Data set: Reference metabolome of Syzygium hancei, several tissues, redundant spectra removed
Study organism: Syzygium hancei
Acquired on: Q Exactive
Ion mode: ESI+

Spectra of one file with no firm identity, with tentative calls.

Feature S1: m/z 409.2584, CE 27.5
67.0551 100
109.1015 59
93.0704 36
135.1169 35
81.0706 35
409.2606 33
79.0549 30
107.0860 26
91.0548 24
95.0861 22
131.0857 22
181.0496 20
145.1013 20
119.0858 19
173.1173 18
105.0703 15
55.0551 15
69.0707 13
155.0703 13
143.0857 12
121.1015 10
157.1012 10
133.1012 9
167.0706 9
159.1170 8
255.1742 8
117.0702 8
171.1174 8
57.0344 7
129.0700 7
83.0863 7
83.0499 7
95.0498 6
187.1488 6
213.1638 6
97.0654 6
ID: Low-mass fragments fit 135.1169 C10H15+, 109.1015 C8H13+, 107.0860 C8H11+, 93.0704 C7H9+, 91.0548 C7H7+. Often a marker: 91.0548 (benzyl or tropylium); isomers are possible.

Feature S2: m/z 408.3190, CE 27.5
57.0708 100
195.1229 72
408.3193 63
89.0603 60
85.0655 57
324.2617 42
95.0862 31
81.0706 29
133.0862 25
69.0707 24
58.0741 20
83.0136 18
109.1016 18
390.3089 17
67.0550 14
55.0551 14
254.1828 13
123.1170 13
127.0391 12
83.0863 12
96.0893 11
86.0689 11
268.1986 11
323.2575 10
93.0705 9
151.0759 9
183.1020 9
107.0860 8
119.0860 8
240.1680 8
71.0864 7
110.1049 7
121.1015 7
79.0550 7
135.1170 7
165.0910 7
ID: Losses from the precursor: H2O to 390.3089. Low-mass fragments fit 133.0862 C6H13O3+, 127.0391 C6H7O3+, 123.1170 C9H15+, 109.1016 C8H13+, 89.0603 C4H9O2+. Often a marker: 133.0862 (polyethylene glycol unit), 89.0603 (polyethylene glycol unit); isomers are possible.

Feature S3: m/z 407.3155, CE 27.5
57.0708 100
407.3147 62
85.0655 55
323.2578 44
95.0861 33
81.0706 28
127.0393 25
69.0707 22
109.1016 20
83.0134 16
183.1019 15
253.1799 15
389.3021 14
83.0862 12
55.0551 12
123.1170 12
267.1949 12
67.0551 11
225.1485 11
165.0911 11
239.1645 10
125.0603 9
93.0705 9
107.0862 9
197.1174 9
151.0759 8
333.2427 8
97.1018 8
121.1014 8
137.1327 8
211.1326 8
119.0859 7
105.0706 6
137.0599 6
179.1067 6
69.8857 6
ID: Peaks explained: 323.2578 C20H35O3+, 95.0861 C7H11+, 85.0655 C5H9O+, 57.0708 C4H9+. Ion C25H43O4+, likely [M+H]+ of C25H42O4; structure open.

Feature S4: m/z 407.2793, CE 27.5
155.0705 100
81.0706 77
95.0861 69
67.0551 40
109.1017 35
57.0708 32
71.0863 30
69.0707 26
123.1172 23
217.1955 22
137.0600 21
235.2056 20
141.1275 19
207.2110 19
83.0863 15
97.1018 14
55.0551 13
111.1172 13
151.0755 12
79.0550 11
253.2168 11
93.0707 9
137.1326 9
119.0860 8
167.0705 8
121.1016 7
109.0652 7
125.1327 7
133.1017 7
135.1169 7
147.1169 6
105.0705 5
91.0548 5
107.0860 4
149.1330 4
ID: Ion C24H39O5+, likely [M+H]+ of C24H38O5; structure open.

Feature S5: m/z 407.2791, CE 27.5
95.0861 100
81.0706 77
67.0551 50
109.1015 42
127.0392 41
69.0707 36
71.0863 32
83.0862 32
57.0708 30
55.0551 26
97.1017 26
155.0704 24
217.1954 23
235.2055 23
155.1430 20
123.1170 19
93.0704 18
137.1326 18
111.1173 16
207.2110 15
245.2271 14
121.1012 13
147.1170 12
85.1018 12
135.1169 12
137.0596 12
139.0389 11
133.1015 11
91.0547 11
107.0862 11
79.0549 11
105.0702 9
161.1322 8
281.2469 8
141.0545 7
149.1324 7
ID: Ion C24H39O5+, likely [M+H]+ of C24H38O5; structure open.

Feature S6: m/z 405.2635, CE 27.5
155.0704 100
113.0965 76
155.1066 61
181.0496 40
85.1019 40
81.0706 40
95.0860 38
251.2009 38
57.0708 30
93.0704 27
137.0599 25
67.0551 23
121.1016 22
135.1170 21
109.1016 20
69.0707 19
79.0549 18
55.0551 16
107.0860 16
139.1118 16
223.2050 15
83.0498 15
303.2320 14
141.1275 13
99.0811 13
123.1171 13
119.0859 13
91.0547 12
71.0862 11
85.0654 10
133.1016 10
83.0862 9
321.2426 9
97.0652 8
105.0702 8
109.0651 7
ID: Ion formula probably C24H37O5+.

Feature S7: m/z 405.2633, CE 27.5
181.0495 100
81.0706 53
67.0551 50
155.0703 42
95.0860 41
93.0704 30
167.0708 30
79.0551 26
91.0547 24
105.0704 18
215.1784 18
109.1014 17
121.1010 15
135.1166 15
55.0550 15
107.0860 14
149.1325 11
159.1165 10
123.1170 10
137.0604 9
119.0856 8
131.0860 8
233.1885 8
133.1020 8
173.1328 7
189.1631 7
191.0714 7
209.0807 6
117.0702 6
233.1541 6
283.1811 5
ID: Assigned ions: 181.0495 C9H9O4+, 155.0703 C8H11O3+, 95.0860 C7H11+, 93.0704 C7H9+, 81.0706 C6H9+, 67.0551 C5H7+. Ion formula probably C24H37O5+.

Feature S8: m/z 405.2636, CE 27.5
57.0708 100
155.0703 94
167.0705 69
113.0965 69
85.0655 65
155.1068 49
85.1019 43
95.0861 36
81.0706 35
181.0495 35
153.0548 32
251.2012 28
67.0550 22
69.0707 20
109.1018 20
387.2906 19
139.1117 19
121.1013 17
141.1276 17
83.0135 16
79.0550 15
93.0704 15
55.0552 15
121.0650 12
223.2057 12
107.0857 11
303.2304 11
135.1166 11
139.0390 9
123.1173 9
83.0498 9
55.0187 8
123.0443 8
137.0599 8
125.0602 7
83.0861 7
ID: Fragments: 155.0703 C8H11O3+, 57.0708 C4H9+. Ion formula probably C24H37O5+.
